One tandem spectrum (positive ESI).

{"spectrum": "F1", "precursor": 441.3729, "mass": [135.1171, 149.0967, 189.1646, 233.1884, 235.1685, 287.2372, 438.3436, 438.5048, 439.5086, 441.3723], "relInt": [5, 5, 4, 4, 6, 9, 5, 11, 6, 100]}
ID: Ion formula C30H49O2+; adduct and structure open. Class: Prenol lipids. This scan alone may not settle the call. Retention time: 9.0 min.
Peak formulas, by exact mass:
m/z 441.3723 C30H49O2+ (precursor)
m/z 287.2372 C20H31O+ (C10H18O lost)
m/z 235.1685 C15H23O2+
m/z 233.1884 C16H25O+
m/z 189.1646 C14H21+
m/z 149.0967 C10H13O+
m/z 135.1171 C10H15+

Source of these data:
Organism or sample type: Homo sapiens
Mass spectrometer: maXis
Preparation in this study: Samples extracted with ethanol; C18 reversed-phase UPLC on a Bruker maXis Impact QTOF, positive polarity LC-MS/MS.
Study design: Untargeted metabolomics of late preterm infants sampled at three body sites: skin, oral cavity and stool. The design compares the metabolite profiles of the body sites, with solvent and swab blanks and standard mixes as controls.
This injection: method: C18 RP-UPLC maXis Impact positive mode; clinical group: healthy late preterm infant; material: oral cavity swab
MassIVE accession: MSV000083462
